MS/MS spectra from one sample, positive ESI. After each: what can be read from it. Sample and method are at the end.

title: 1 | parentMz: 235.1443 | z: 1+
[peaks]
89.1074 (int. 105) <C4H13N2+>
147.0441 (int. 999) <C9H7O2+ coumaroyl acylium>
148.0475 (int. 126)
177.0571 (int. 106)
179.1090 (int. 47)
213.9229 (int. 127)
218.1176 (int. 214) <C13H16NO2+ (NH3 lost)>
219.1241 (int. 44)
235.1473 (int. 161)
Assignment: Likely Coumaroyl putrescin, NCCCCNC(=O)C=Cc1ccc(O)cc1 (C13H18N2O2, [M+H]+). Likely class: Cinnamic acids and derivatives. tR 1.2 min.
Chance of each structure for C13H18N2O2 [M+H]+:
- 0.76 Coumaroyl putrescin, NCCCCNC(=O)C=Cc1ccc(O)cc1
- 0.24 other

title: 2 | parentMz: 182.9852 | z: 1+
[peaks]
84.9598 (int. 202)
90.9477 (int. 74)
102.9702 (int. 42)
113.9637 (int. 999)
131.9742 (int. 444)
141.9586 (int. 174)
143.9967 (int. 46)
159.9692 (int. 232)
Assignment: Likely inorganic or metal-containing ion. tR 1.2 min.

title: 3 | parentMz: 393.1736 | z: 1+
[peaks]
85.0289 (int. 5) <C4H5O2+>
128.1081 (int. 11)
149.0232 (int. 53) <C8H5O3+>
150.0267 (int. 42)
176.1347 (int. 5)
231.1204 (int. 106) <C9H20NaO5+>
233.0534 (int. 6)
379.7486 (int. 6)
393.1731 (int. 999) <C15H30NaO10+ precursor>
Assignment: Ion C15H30NaO10+, likely [M+Na]+ of C15H30O10; structure open. A better scan would help confirm this. tR 1.2 min.

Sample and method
Organism: Zea mays with Bacillus subtilis
Instrument: Q-Exactive
Preparation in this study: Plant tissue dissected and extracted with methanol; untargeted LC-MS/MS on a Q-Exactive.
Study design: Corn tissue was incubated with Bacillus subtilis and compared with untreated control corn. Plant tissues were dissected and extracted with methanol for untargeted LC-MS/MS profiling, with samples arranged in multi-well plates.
Material: corn plant tissue
Extract: methanol
Treatment: Bacillus subtilis inoculation
Dataset: Corn-Bacillus Interaction V
Tags: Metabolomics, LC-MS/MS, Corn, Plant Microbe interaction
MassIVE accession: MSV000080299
